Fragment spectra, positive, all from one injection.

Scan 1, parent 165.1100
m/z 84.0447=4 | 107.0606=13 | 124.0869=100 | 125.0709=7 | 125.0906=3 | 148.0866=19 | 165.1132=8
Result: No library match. No confident formula. Observed at 1286 s.

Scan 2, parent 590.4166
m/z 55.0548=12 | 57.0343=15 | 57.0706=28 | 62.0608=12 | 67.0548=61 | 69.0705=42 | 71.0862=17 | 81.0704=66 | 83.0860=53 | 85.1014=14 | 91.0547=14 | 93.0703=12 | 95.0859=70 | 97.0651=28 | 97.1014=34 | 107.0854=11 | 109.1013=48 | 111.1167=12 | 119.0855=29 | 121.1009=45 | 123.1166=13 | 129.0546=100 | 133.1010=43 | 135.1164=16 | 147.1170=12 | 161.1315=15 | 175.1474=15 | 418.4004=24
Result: Ion C31H61NO7P+, likely [M+H]+ of C31H60NO7P; structure open. Observed at 1287 s.
Peak assignments: 55.0548 C4H7+; 57.0343 C3H5O+; 57.0706 C4H9+; 62.0608 C2H8NO+; 67.0548 C5H7+; 69.0705 C5H9+; 71.0862 C5H11+; 81.0704 C6H9+; 83.0860 C6H11+; 85.1014 C6H13+; 91.0547 C7H7+; 93.0703 C7H9+; 95.0859 C7H11+; 97.0651 C6H9O+; 97.1014 C7H13+; 107.0854 C8H11+; 109.1013 C8H13+; 111.1167 C8H15+; 119.0855 C9H11+; 121.1009 C9H13+; 123.1166 C9H15+; 129.0546 C6H9O3+; 133.1010 C10H13+; 135.1164 C10H15+; 147.1170 C11H15+

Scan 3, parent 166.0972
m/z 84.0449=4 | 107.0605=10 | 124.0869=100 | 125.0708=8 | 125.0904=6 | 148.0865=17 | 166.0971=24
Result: Ion C8H12N3O+, likely [M+H]+ of C8H11N3O; structure open. Observed at 1287 s.
Structure candidates for C8H11N3O [M+H]+, most likely first: N-(2,5-dimethylpyrimidin-4-yl)acetamide, CC(=O)Nc1nc(C)ncc1C (in silico) 9%; CC(=O)Nc1cnc(C)nc1C (in silico) 4%; CC(=O)Nc1nc(C)cnc1C (in silico) 4%; something else 83%
Peak assignments: 107.0605 C6H7N2+ (C2H5NO lost); 124.0869 C6H10N3+ (C2H2O lost); 125.0708 C6H9N2O+ (C2H3N lost); 148.0865 C8H10N3+ (H2O lost); 166.0971 precursor

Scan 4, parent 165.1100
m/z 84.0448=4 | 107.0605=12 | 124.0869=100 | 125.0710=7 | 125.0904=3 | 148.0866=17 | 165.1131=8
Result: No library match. Candidate ion formulas, none certain: C6H14N4Na+ (43% of fragment height). Observed at 1287 s.

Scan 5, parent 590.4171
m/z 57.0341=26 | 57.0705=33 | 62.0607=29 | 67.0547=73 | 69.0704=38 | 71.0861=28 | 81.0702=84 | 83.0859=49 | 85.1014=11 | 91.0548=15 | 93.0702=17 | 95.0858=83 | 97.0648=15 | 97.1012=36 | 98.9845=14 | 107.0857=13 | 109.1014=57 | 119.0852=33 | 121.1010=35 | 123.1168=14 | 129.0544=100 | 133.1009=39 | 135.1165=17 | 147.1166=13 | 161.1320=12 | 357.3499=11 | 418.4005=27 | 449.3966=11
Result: Ion C31H61NO7P+, likely [M+H]+ of C31H60NO7P; structure open. Class: Glycerophospholipids. Observed at 1288 s.
Peak assignments: 57.0341 C3H5O+; 57.0705 C4H9+; 62.0607 C2H8NO+; 67.0547 C5H7+; 69.0704 C5H9+; 71.0861 C5H11+; 81.0702 C6H9+; 83.0859 C6H11+; 85.1014 C6H13+; 91.0548 C7H7+; 93.0702 C7H9+; 95.0858 C7H11+; 97.0648 C6H9O+; 97.1012 C7H13+; 98.9845 H4O4P+; 107.0857 C8H11+; 109.1014 C8H13+; 119.0852 C9H11+; 121.1010 C9H13+; 123.1168 C9H15+; 129.0544 C6H9O3+; 133.1009 C10H13+; 135.1165 C10H15+; 147.1166 C11H15+; 161.1320 C12H17+

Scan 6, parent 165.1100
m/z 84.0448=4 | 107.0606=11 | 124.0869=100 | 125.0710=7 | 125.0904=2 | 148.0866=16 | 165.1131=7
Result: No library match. No confident formula. Observed at 1289 s.

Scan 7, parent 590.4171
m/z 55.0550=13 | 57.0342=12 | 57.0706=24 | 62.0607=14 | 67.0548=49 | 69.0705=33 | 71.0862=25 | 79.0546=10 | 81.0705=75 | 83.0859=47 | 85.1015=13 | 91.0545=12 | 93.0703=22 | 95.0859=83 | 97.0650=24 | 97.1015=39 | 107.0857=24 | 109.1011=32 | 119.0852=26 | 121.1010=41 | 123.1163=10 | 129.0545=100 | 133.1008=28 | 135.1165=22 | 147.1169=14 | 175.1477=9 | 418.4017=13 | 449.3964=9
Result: Ion C31H61NO7P+, likely [M+H]+ of C31H60NO7P; structure open. Class: Glycerophospholipids. Observed at 1289 s.
Peak assignments: 55.0550 C4H7+; 57.0342 C3H5O+; 57.0706 C4H9+; 62.0607 C2H8NO+; 67.0548 C5H7+; 69.0705 C5H9+; 71.0862 C5H11+; 79.0546 C6H7+; 81.0705 C6H9+; 83.0859 C6H11+; 85.1015 C6H13+; 91.0545 C7H7+; 93.0703 C7H9+; 95.0859 C7H11+; 97.0650 C6H9O+; 97.1015 C7H13+; 107.0857 C8H11+; 109.1011 C8H13+; 119.0852 C9H11+; 121.1010 C9H13+; 123.1163 C9H15+; 129.0545 C6H9O3+; 133.1008 C10H13+; 135.1165 C10H15+; 147.1169 C11H15+; 175.1477 C13H19+

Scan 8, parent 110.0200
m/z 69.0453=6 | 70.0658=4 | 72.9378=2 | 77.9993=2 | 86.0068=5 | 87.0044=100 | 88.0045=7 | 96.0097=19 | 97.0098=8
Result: Likely magnesium adduct ion: MgC2H4N3O+. This scan alone may not settle the call. Observed at 1289 s.

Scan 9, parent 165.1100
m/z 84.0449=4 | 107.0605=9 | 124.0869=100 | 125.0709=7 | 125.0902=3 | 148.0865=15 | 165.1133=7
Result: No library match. No confident formula. Observed at 1290 s.

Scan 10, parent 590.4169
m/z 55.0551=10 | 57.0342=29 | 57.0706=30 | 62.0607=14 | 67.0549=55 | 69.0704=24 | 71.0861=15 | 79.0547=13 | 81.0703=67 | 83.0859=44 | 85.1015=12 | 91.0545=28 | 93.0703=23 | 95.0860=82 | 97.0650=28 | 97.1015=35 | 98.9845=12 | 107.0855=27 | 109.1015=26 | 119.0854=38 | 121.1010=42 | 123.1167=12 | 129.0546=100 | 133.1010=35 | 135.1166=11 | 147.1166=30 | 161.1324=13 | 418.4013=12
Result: Ion C31H61NO7P+, likely [M+H]+ of C31H60NO7P; structure open. Observed at 1290 s.
Peak assignments: 55.0551 C4H7+; 57.0342 C3H5O+; 57.0706 C4H9+; 62.0607 C2H8NO+; 67.0549 C5H7+; 69.0704 C5H9+; 71.0861 C5H11+; 79.0547 C6H7+; 81.0703 C6H9+; 83.0859 C6H11+; 85.1015 C6H13+; 91.0545 C7H7+; 93.0703 C7H9+; 95.0860 C7H11+; 97.0650 C6H9O+; 97.1015 C7H13+; 98.9845 H4O4P+; 107.0855 C8H11+; 109.1015 C8H13+; 119.0854 C9H11+; 121.1010 C9H13+; 123.1167 C9H15+; 129.0546 C6H9O3+; 133.1010 C10H13+; 135.1166 C10H15+; 147.1166 C11H15+; 161.1324 C12H17+

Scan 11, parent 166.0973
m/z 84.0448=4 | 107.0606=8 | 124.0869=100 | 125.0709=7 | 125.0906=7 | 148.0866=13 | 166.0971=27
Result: Ion C8H12N3O+, likely [M+H]+ of C8H11N3O; structure open. Observed at 1291 s.
Structure candidates for C8H11N3O [M+H]+, most likely first: N-(2,5-dimethylpyrimidin-4-yl)acetamide, CC(=O)Nc1nc(C)ncc1C (in silico) 9%; CC(=O)Nc1cnc(C)nc1C (in silico) 4%; CC(=O)Nc1nc(C)cnc1C (in silico) 4%; something else 83%
Peak assignments: 84.0448 C4H6NO+ (C4H6N2 lost); 107.0606 C6H7N2+ (C2H5NO lost); 124.0869 C6H10N3+ (C2H2O lost); 125.0709 C6H9N2O+ (C2H3N lost); 148.0866 C8H10N3+ (H2O lost); 166.0971 precursor

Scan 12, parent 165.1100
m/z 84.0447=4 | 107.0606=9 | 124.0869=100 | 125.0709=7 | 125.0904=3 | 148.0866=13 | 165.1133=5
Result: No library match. No confident formula. Observed at 1291 s.

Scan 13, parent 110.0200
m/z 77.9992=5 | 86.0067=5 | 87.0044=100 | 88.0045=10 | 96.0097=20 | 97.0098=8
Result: Likely magnesium adduct ion: MgC2H4N3O+. This scan alone may not settle the call. Observed at 1291 s.

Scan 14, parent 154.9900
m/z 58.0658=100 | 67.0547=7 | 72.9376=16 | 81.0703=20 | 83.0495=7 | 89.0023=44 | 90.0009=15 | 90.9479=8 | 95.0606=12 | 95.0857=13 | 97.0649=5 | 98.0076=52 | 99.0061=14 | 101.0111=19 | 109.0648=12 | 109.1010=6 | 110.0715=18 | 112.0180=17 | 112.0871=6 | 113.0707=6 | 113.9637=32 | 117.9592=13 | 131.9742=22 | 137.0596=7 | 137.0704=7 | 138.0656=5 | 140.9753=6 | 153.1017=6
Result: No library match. No confident formula. Observed at 1291 s.

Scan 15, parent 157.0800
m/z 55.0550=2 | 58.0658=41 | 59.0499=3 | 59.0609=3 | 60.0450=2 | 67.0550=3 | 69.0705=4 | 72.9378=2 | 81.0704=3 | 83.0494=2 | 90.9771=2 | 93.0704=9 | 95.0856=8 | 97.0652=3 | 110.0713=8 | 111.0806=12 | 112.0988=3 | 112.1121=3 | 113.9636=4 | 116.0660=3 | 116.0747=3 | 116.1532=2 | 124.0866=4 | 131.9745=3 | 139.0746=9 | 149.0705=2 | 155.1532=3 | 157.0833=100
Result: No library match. No confident formula. Fragments with one fitting formula: 95.0856 C7H11+, 93.0704 C7H9+, 81.0704 C6H9+, 69.0705 C5H9+, 67.0550 C5H7+, 59.0609 C2H7N2+, 58.0658 C3H8N+, 55.0550 C4H7+. Observed at 1291 s.

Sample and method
Mass spectrometer: Q Exactive
Preparation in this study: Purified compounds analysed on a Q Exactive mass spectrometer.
Method: Q Exactive
Run type: standard
Study: Theonella swinhoei standards
Repository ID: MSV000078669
